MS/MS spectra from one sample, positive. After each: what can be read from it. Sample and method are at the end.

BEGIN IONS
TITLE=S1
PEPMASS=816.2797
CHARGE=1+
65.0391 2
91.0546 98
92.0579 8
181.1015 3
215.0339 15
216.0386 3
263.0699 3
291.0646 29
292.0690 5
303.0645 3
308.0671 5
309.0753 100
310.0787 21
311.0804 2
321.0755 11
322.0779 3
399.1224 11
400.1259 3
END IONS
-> Ion formula probably C50H42NO10+. Observed at 9.5 min.
Chance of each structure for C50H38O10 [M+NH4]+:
  O=C(Cc1ccccc1)Oc1c(OC(=O)Cc2ccccc2)c(-c2ccc(O)cc2)c(OC(=O)Cc2ccccc2)c(OC(=O)Cc2ccccc2)c1-c1ccc(O)cc1 (45%)
  none of these (55%)
Fragment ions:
  399.1224: C25H19O5+
  321.0755: C19H13O5+
  309.0753: C18H13O5+
  291.0646: C18H11O4+
  215.0339: C12H7O4+
  91.0546: C7H7+

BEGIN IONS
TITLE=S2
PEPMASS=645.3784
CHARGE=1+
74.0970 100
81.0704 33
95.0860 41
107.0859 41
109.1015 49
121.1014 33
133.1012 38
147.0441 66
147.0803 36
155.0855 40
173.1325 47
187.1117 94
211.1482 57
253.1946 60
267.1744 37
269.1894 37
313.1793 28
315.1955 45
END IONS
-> By mass alone: 155.0855 C12H11+, 109.1015 C8H13+, 107.0859 C8H11+, 95.0860 C7H11+. Observed at 9.6 min.

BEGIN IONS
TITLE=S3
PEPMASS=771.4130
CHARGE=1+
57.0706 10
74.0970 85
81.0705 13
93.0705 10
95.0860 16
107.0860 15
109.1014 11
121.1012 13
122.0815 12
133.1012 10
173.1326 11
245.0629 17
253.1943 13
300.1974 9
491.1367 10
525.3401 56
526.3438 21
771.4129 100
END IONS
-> Likely formula C37H64O15 ([M+Na]+, ion C37H64NaO15+). Another ion of the same compound would help confirm this. Observed at 9.5 min.
Fragment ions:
  771.4129: C37H64NaO15+ (precursor)
  525.3401: C27H50NaO8+
  491.1367: C18H28NaO14+
  253.1943: C19H25+
  245.0629: C8H14NaO7+
  109.1014: C8H13+
  107.0860: C8H11+
  95.0860: C7H11+
  93.0705: C7H9+
  81.0705: C6H9+
  57.0706: C4H9+

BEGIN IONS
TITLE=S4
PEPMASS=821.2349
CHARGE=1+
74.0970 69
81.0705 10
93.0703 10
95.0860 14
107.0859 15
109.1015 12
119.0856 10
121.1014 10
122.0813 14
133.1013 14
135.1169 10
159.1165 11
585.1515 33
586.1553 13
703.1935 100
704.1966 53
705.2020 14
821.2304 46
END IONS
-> By mass alone: 122.0813 C4H12NO3+, 119.0856 C9H11+, 109.1015 C8H13+, 107.0859 C8H11+, 95.0860 C7H11+, 93.0703 C7H9+. Observed at 9.5 min.

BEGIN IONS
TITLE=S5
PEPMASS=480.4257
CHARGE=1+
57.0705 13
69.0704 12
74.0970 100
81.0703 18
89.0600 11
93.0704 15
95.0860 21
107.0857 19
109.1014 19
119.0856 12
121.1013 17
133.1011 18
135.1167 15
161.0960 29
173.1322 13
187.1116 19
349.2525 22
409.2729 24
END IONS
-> Ion formula probably C26H58NO6+. Likely class: Organooxygen compounds. A better scan would help confirm this. Observed at 9.6 min.
Fragment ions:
  161.0960: C11H13O+
  119.0856: C9H11+
  109.1014: C8H13+
  107.0857: C8H11+
  95.0860: C7H11+
  93.0704: C7H9+
  81.0703: C6H9+
  69.0704: C5H9+
  57.0705: C4H9+

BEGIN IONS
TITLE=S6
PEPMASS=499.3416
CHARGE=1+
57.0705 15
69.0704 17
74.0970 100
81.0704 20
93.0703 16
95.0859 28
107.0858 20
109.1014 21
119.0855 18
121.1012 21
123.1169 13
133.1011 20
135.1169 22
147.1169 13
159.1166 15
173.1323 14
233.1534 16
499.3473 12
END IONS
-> Likely formula C31H46O5 ([M+H]+, ion C31H47O5+). Observed at 9.5 min.
Fragment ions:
  499.3473: C31H47O5+ (precursor)
  233.1534: C15H21O2+
  123.1169: C9H15+
  119.0855: C9H11+
  109.1014: C8H13+
  107.0858: C8H11+
  95.0859: C7H11+
  93.0703: C7H9+
  81.0704: C6H9+
  69.0704: C5H9+
  57.0705: C4H9+

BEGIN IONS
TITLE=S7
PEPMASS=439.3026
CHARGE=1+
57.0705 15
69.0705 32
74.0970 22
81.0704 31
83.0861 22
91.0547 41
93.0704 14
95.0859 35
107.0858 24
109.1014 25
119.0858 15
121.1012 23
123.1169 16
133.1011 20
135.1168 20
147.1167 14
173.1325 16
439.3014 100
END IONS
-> By mass alone: 123.1169 C9H15+, 119.0858 C9H11+, 109.1014 C8H13+, 107.0858 C8H11+, 95.0859 C7H11+, 93.0704 C7H9+, 91.0547 C7H7+, 81.0704 C6H9+. Commonly read as 91.0547 (benzyl or tropylium), though other structures fit. Observed at 9.5 min.

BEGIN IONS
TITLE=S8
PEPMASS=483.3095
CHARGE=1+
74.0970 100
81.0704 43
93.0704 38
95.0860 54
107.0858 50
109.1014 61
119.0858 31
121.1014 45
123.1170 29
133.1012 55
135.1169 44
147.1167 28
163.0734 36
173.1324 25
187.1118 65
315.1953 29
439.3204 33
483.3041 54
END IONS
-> Mass differences fit CO2 to 439.3204. By mass alone: 123.1170 C9H15+, 119.0858 C9H11+, 109.1014 C8H13+, 107.0858 C8H11+, 95.0860 C7H11+, 93.0704 C7H9+. Observed at 9.6 min.

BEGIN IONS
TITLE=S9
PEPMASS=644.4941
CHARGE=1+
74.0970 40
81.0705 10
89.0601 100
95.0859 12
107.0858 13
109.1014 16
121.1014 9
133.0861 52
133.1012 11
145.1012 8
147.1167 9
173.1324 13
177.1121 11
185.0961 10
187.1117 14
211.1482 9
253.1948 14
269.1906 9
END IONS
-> Ion formula probably C32H70NO11+. Observed at 9.5 min.
Fragment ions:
  269.1906: C19H25O+
  253.1948: C19H25+
  211.1482: C16H19+
  187.1117: C13H15O+
  185.0961: C13H13O+
  177.1121: C8H17O4+
  109.1014: C8H13+
  107.0858: C8H11+
  95.0859: C7H11+
  89.0601: C4H9O2+
  81.0705: C6H9+

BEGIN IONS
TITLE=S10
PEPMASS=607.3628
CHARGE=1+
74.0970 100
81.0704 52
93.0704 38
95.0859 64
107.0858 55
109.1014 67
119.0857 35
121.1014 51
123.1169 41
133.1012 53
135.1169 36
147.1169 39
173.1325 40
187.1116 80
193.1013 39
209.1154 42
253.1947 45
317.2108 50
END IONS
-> By mass alone: 123.1169 C9H15+, 119.0857 C9H11+, 109.1014 C8H13+, 107.0858 C8H11+, 95.0859 C7H11+, 93.0704 C7H9+. Observed at 9.6 min.

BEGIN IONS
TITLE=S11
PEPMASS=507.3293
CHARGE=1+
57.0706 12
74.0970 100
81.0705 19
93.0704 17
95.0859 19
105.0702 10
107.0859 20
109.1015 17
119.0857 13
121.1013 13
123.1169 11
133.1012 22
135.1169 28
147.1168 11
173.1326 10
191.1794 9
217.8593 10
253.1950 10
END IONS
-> By mass alone: 123.1169 C9H15+, 119.0857 C9H11+, 109.1015 C8H13+, 107.0859 C8H11+, 105.0702 C8H9+, 95.0859 C7H11+, 93.0704 C7H9+. Observed at 9.5 min.

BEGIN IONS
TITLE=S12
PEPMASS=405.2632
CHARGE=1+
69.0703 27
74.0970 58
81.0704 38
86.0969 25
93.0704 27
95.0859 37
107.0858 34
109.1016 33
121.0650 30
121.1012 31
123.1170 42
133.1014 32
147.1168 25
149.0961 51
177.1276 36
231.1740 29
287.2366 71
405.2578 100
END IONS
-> By mass alone: 149.0961 C10H13O+, 123.1170 C9H15+, 121.0650 C8H9O+, 109.1016 C8H13+, 107.0858 C8H11+, 95.0859 C7H11+, 93.0704 C7H9+, 86.0969 C5H12N+, 81.0704 C6H9+, 69.0703 C5H9+. Commonly read as 86.0969 (leucine or isoleucine immonium), though other structures fit. Observed at 9.5 min.

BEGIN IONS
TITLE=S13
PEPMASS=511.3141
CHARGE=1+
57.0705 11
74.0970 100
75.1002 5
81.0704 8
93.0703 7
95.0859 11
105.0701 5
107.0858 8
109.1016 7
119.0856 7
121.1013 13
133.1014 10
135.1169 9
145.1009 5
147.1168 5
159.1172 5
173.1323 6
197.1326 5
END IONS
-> By mass alone: 119.0856 C9H11+, 109.1016 C8H13+, 107.0858 C8H11+, 95.0859 C7H11+, 93.0703 C7H9+, 81.0704 C6H9+. Observed at 9.4 min.

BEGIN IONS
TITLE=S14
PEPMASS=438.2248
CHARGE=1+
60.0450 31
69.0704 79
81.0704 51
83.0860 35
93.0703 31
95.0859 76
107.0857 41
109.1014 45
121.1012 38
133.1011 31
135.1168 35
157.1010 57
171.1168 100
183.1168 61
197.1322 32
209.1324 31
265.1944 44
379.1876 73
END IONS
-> Ion formula probably C24H33NNaO5+. Another ion of the same compound would help confirm this. Observed at 9.6 min.
Fragment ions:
  379.1876: C22H28NaO4+
  265.1944: C20H25+
  209.1324: C16H17+
  197.1322: C15H17+
  183.1168: C14H15+
  157.1010: C12H13+
  109.1014: C8H13+
  107.0857: C8H11+
  95.0859: C7H11+
  93.0703: C7H9+
  83.0860: C6H11+
  81.0704: C6H9+
  69.0704: C5H9+
  60.0450: C2H6NO+

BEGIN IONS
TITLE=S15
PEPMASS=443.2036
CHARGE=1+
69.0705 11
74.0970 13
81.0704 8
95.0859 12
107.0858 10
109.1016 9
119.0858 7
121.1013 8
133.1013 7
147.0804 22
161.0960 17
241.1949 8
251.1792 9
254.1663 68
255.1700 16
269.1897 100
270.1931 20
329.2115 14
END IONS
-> By mass alone: 119.0858 C9H11+, 109.1016 C8H13+, 107.0858 C8H11+, 95.0859 C7H11+, 81.0704 C6H9+. Observed at 9.6 min.

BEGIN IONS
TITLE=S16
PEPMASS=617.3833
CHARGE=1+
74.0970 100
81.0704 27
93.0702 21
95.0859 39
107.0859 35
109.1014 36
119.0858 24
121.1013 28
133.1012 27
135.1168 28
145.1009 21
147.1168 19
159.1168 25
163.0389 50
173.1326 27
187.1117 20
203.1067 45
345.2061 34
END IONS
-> By mass alone: 119.0858 C9H11+, 109.1014 C8H13+, 107.0859 C8H11+, 95.0859 C7H11+, 93.0702 C7H9+, 81.0704 C6H9+. Observed at 9.5 min.

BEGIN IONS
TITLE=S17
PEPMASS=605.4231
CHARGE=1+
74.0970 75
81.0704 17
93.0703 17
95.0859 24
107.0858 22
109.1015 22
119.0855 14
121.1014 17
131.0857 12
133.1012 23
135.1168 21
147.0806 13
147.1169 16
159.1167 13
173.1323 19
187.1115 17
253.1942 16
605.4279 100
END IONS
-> By mass alone: 119.0855 C9H11+, 109.1015 C8H13+, 107.0858 C8H11+, 95.0859 C7H11+, 93.0703 C7H9+. Observed at 9.5 min.

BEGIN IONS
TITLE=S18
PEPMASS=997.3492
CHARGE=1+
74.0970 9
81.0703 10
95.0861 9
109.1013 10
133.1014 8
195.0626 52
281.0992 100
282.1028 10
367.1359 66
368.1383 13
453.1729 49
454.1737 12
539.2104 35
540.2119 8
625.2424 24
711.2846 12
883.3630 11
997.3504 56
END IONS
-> By mass alone: 109.1013 C8H13+, 95.0861 C7H11+, 81.0703 C6H9+. Observed at 9.5 min.

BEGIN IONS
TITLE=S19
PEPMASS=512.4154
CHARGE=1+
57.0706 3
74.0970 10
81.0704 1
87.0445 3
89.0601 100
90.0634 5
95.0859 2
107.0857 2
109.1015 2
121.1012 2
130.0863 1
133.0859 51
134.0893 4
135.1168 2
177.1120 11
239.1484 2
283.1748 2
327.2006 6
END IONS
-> Tentatively Dodecylheptaglycol, CCCCCCCCCCCCOCCOCCOCCOCCOCCOCCOCCO or a related isomer (C26H54O8, [M+NH4]+). Likely class: Organooxygen compounds. Observed at 9.5 min.
Chance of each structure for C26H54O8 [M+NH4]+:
  Dodecylheptaglycol, CCCCCCCCCCCCOCCOCCOCCOCCOCCOCCOCCO (55%)
  none of these (45%)
Fragment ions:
  327.2006: C14H31O8+
  177.1120: C8H17O4+
  89.0601: C4H9O2+

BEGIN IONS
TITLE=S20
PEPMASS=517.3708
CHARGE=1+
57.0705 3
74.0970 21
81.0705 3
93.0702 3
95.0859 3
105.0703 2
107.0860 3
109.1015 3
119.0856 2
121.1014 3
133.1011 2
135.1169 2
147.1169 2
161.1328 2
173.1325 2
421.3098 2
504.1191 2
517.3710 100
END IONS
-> Likely formula C26H54O8 ([M+Na]+, ion C26H54NaO8+). Likely class: Organooxygen compounds. Another ion of the same compound would help confirm this. Observed at 9.5 min.
Fragment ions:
  517.3710: C26H54NaO8+ (precursor)
  161.1328: C12H17+
  119.0856: C9H11+
  109.1015: C8H13+
  107.0860: C8H11+
  105.0703: C8H9+
  95.0859: C7H11+
  93.0702: C7H9+
  81.0705: C6H9+
  57.0705: C4H9+

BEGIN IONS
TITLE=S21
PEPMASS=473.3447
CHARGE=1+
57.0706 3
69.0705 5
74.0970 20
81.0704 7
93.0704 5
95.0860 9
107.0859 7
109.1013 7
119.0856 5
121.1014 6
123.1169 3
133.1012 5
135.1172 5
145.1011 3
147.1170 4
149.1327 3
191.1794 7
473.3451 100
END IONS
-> By mass alone: 149.1327 C11H17+, 123.1169 C9H15+, 119.0856 C9H11+, 109.1013 C8H13+, 107.0859 C8H11+, 95.0860 C7H11+, 93.0704 C7H9+. Observed at 9.6 min.

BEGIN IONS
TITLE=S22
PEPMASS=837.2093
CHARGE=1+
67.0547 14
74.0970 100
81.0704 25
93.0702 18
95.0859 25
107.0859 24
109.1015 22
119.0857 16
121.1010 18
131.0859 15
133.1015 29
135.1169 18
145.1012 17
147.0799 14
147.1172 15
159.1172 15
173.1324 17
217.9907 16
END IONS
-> By mass alone: 119.0857 C9H11+, 109.1015 C8H13+, 107.0859 C8H11+, 95.0859 C7H11+, 93.0702 C7H9+, 81.0704 C6H9+, 67.0547 C5H7+. Observed at 9.5 min.

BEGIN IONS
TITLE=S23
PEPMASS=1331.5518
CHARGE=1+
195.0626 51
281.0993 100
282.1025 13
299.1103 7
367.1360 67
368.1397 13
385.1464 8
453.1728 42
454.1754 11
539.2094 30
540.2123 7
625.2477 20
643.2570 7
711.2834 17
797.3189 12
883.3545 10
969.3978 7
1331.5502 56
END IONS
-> Likely formula C60H92O31 ([M+Na]+, ion C60H92NaO31+). Observed at 9.4 min.
Chance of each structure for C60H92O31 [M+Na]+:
  CC(O)CC(=O)OC(C)CC(=O)OC(C)CC(=O)OC(C)CC(=O)OC(C)CC(=O)OC(C)CC(=O)OC(C)CC(=O)OC(C)CC(=O)OC(C)CC(=O)OC(C)CC(=O)OC(C)CC(=O)OC(C)CC(=O)OC(C)CC(=O)OC(C)CC(=O)OC(C)CC(=O)O (in silico) (19%)
  none of these (81%)
Fragment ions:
  1331.5502: C60H92NaO31+ (precursor)
  453.1728: C20H30NaO10+
  385.1464: C16H26NaO9+
  367.1360: C16H24NaO8+
  299.1103: C12H20NaO7+
  281.0993: C12H18NaO6+
  195.0626: C8H12NaO4+

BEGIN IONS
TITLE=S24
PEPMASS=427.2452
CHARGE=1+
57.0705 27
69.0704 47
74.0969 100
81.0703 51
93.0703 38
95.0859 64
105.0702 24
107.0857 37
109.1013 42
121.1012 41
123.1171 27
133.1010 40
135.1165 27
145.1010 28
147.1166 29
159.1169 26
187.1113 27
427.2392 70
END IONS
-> By mass alone: 123.1171 C9H15+, 109.1013 C8H13+, 107.0857 C8H11+, 105.0702 C8H9+, 95.0859 C7H11+, 93.0703 C7H9+, 81.0703 C6H9+, 74.0969 C4H12N+. Observed at 9.5 min.

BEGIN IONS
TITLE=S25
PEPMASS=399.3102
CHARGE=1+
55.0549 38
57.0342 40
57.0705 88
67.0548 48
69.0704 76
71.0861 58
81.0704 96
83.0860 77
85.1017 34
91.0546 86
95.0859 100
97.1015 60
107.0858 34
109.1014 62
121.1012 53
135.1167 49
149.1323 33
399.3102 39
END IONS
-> Likely formula C23H42O5 ([M+H]+, ion C23H43O5+). Likely class: Glycerolipids. Observed at 9.5 min.
Fragment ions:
  399.3102: C23H43O5+ (precursor)
  149.1323: C11H17+
  109.1014: C8H13+
  107.0858: C8H11+
  97.1015: C7H13+
  95.0859: C7H11+
  91.0546: C7H7+
  85.1017: C6H13+
  83.0860: C6H11+
  81.0704: C6H9+
  71.0861: C5H11+
  69.0704: C5H9+
  67.0548: C5H7+
  57.0705: C4H9+
  57.0342: C3H5O+
  55.0549: C4H7+

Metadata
Source given for the study: environmental samples
MS platform: Q Exactive HF
Preparation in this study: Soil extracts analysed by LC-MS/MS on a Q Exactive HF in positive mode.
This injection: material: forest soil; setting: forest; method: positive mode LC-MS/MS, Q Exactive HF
Dataset: Tuebingen Forest Soil Meta-Metabolome
MassIVE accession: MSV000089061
